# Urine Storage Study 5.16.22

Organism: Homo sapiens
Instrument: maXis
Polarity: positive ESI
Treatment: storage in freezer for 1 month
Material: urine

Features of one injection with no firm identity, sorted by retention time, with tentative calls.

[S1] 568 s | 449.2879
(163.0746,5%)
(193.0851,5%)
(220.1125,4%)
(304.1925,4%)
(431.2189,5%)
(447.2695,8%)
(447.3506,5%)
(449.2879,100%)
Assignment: Tentative composition C24H42NaO6+. This ion alone may not settle the call.

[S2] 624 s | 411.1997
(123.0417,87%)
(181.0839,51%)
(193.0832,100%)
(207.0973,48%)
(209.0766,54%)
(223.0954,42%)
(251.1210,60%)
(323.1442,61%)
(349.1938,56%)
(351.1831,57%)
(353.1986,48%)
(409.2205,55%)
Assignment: Tentative composition C19H32NaO8+.

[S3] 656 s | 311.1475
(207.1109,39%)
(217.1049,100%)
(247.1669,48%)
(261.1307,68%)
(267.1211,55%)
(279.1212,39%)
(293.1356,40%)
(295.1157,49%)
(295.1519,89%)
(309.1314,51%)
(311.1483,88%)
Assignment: Tentative composition C14H24NaO6+. (p = 0.72).
Peak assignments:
  311.1483 C14H24NaO6+ precursor
  295.1157 C13H20NaO6+
  293.1356 C14H22NaO5+
  279.1212 C13H20NaO5+
  267.1211 C12H20NaO5+
  261.1307 C10H22NaO6+
  217.1049 C8H18NaO5+

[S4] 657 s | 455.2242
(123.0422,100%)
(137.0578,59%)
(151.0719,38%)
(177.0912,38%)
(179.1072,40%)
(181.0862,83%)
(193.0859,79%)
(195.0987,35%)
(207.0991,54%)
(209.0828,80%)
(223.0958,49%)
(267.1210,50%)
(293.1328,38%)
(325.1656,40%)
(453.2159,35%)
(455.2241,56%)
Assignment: Tentative composition C23H31N6O2S+. A better scan would help confirm this. (p = 0.65).
Peak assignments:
  455.2241 C23H31N6O2S+ precursor
  325.1656 C18H21N4O2+
  293.1328 C15H21N2O2S+
  267.1210 C18H19S+
  207.0991 C8H11N6O+
  195.0987 C7H11N6O+
  193.0859 C9H11N3O2+•

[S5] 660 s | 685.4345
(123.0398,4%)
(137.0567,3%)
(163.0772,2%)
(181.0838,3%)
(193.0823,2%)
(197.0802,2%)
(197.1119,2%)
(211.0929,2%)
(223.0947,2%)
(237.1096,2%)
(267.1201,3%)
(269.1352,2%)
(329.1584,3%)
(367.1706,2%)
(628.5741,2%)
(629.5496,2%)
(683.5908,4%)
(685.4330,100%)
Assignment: Tentative composition C42H63NaO4P+. This ion alone may not settle the call.

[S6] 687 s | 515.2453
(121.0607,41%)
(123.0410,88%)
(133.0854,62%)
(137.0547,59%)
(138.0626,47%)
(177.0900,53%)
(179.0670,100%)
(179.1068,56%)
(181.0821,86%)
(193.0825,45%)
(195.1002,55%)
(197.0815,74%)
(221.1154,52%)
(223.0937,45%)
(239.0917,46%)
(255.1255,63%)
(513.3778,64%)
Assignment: Tentative composition C21H35N6O9+. The call may need more than this one scan. (p = 0.56).
Peak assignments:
  239.0917 C12H15O5+
  221.1154 C9H13N6O+
  197.0815 C10H13O4+
  193.0825 C6H13N2O5+
  181.0821 C5H13N2O5+
  179.1068 C11H15O2+
  177.0900 C9H11N3O+•
  133.0854 C6H13O3+
  121.0607 C3H9N2O3+

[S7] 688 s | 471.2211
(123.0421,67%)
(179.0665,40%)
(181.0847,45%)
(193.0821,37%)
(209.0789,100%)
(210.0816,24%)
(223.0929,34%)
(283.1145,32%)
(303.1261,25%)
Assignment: Unknown.

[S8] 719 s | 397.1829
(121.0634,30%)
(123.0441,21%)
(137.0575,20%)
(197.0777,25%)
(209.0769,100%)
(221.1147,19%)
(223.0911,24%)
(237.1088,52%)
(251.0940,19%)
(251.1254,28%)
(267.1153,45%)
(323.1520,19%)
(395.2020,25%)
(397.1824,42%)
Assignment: Composition C18H30NaO8+; not identified further. A better scan would help confirm this.

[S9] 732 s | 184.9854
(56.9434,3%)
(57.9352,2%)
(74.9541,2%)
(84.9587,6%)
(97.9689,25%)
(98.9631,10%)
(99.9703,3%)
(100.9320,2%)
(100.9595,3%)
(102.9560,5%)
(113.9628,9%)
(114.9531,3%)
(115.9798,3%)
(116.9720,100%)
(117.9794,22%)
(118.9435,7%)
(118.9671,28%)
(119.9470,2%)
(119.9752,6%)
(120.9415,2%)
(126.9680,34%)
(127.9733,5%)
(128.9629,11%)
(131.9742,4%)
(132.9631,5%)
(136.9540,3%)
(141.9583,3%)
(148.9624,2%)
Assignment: Reads as inorganic or metal-containing ion. (p = 0.80)

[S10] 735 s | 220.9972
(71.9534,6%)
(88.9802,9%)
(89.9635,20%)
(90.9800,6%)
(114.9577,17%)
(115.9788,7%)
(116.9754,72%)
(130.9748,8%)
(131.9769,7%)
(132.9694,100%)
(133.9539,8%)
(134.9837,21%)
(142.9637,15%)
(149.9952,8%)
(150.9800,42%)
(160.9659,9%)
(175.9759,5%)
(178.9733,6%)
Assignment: Reads as inorganic or metal-containing ion. (p = 0.80)
